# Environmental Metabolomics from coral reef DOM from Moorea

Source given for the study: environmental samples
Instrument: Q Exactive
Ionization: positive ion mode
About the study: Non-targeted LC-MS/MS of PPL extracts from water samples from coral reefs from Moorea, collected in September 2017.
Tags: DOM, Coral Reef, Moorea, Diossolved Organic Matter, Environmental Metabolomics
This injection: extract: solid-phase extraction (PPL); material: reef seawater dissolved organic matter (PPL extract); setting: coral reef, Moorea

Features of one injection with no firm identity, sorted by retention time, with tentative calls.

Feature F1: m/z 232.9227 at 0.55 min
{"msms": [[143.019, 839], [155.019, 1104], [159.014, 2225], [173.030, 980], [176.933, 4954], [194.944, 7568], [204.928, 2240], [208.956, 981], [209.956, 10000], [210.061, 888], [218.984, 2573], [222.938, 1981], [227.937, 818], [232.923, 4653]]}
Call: Reads as inorganic or metal-containing ion. (p = 0.80)

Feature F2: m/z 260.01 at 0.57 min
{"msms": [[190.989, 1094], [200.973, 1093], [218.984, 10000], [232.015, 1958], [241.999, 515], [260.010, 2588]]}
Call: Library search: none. Formula: undetermined.

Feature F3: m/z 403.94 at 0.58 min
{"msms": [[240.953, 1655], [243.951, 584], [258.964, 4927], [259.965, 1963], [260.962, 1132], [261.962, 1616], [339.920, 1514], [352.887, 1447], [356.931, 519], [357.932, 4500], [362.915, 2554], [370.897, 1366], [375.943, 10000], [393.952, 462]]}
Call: Reads as inorganic or metal-containing ion. (p = 0.80)

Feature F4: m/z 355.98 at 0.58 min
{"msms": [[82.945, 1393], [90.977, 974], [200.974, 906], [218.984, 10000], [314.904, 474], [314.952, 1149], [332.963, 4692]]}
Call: Reads as inorganic or metal-containing ion. (p = 0.80)

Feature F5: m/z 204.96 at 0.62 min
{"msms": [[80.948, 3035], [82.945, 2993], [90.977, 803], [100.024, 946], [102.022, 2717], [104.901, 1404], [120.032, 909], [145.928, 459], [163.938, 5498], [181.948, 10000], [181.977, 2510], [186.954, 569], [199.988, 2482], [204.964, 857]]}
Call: Reads as inorganic or metal-containing ion. (p = 0.80)

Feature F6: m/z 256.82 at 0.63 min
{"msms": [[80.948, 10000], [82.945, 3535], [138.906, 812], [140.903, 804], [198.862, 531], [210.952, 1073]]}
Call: Reads as inorganic or metal-containing ion. (p = 0.80)

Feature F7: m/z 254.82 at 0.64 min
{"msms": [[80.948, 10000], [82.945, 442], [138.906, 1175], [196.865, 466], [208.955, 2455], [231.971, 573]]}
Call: Reads as inorganic or metal-containing ion. (p = 0.80)

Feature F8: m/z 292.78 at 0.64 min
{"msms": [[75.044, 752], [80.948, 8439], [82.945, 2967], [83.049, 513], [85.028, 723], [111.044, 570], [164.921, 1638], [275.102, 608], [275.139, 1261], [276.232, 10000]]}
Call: Reads as inorganic or metal-containing ion. This scan alone may not settle the call. (p = 0.78)

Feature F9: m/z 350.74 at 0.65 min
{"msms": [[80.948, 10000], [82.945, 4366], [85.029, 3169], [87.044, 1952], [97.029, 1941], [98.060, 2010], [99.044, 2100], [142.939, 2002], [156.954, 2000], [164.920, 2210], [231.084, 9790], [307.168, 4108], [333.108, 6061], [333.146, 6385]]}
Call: Reads as inorganic or metal-containing ion. This scan alone may not settle the call. (p = 0.78)

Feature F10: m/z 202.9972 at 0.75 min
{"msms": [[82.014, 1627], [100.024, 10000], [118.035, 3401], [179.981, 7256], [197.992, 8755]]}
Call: Probably not a sample metabolite as such: magnesium adduct ion, MgC4H7N2O4S+. (p = 0.50)

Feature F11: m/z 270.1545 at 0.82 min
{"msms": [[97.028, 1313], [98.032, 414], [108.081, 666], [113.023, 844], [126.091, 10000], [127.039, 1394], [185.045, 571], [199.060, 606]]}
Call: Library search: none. Formula: undetermined.

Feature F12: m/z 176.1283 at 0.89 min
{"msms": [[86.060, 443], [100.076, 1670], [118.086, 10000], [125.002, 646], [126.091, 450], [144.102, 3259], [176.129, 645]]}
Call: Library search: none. Formula: undetermined. Small ions: 144.102 C7H14NO2+, 118.086 C5H12NO2+, 100.076 C5H10NO+.

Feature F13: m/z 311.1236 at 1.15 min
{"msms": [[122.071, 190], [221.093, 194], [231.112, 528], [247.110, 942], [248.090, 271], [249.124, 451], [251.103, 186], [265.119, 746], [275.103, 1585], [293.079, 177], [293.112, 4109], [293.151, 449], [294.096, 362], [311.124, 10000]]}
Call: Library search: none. Formula: undetermined.

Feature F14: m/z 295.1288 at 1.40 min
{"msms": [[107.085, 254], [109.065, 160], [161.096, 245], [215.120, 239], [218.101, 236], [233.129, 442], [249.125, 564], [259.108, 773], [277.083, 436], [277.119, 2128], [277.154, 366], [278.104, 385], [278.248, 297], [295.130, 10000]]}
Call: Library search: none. Formula: undetermined. Small ions: 109.065 C7H9O+, 107.085 C8H11+.

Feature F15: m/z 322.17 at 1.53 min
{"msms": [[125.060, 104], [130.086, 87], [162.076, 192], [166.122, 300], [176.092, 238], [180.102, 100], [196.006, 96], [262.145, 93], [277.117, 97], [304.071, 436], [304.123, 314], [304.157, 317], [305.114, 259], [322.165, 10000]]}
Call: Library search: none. Formula: undetermined. Small ions: 162.076 C6H12NO4+, 130.086 C6H12NO2+.

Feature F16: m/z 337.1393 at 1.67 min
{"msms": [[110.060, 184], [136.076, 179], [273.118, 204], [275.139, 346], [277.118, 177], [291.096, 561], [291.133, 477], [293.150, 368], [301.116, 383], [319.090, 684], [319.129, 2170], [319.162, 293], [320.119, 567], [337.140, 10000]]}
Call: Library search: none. Formula: undetermined. Small ions: 136.076 C8H10NO+, 110.060 C6H8NO+.

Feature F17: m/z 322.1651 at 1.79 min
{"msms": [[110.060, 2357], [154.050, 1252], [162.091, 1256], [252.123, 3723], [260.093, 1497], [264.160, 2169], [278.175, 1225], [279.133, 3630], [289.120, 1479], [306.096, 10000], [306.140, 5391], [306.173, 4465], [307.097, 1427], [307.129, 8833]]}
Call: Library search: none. Formula: undetermined. Small ions: 154.050 C7H8NO3+, 110.060 C6H8NO+.

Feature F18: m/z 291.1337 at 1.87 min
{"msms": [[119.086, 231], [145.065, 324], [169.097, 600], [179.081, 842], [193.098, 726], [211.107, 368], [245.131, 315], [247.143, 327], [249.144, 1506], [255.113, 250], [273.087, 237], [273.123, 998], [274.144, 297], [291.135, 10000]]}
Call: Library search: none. Formula: undetermined. Small ions: 169.097 C8H13N2O2+, 119.086 C9H11+.

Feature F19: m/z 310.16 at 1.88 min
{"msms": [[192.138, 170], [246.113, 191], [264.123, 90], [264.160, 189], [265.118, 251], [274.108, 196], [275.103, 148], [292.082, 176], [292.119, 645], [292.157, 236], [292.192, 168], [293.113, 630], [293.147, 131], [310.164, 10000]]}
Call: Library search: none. Formula: undetermined.

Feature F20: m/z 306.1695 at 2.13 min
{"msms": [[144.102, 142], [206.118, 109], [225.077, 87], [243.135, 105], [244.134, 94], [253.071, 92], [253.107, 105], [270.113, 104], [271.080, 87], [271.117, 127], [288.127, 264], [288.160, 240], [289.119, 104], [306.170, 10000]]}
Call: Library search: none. Formula: undetermined. Small ions: 144.102 C7H14NO2+.

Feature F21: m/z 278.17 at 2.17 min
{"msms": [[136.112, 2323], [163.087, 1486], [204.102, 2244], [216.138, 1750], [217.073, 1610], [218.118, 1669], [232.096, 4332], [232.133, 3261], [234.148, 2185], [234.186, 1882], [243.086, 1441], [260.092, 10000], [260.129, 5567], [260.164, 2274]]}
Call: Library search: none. Formula: undetermined. Small ions: 136.112 C9H14N+.

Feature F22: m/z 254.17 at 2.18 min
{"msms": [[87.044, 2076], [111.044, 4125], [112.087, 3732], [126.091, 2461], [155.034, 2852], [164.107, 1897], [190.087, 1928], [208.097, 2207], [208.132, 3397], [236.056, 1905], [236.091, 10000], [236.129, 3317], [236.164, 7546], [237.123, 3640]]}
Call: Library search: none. Formula: undetermined. Small ions: 112.087 C5H10N3+.

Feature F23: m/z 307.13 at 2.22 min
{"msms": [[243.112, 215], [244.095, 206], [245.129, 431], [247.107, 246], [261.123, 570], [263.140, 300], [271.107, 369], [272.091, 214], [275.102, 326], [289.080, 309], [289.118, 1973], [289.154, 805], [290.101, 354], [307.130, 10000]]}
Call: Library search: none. Formula: undetermined.

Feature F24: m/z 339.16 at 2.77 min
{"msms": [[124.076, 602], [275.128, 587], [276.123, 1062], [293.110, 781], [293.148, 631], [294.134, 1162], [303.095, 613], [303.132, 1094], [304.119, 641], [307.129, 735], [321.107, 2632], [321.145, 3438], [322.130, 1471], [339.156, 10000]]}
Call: Probably not a sample metabolite as such: calcium adduct ion, CaC15H27N2O4+. (p = 0.58)

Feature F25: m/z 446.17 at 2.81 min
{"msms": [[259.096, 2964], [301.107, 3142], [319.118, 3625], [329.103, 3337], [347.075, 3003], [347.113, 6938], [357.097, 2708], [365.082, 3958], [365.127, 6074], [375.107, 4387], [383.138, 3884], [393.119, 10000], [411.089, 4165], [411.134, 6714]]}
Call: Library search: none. Formula: undetermined.

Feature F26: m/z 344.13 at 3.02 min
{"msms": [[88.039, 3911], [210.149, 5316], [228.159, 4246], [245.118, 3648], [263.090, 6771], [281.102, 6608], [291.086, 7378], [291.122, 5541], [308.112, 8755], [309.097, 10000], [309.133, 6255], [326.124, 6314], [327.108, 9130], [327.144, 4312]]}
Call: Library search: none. Formula: undetermined. Small ions: 88.039 C3H6NO2+.

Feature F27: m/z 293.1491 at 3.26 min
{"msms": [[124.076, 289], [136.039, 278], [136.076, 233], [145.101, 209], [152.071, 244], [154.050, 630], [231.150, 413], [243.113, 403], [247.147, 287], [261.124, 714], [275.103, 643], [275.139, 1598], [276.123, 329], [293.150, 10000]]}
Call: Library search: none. Formula: undetermined. Small ions: 154.050 C7H8NO3+, 152.071 C8H10NO2+, 145.101 C11H13+, 136.076 C8H10NO+, 124.076 C7H10NO+.

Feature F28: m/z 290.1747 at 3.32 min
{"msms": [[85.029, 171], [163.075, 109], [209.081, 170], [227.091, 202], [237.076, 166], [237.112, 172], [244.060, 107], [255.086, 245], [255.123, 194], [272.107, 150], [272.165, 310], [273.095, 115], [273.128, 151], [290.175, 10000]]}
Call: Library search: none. Formula: undetermined. Small ions: 85.029 C4H5O2+.

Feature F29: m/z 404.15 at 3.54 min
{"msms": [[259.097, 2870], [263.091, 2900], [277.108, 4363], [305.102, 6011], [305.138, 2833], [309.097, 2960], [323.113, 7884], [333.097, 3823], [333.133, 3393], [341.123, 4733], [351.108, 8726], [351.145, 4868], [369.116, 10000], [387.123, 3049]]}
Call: Reads as metal adduct ion. (p = 0.74)
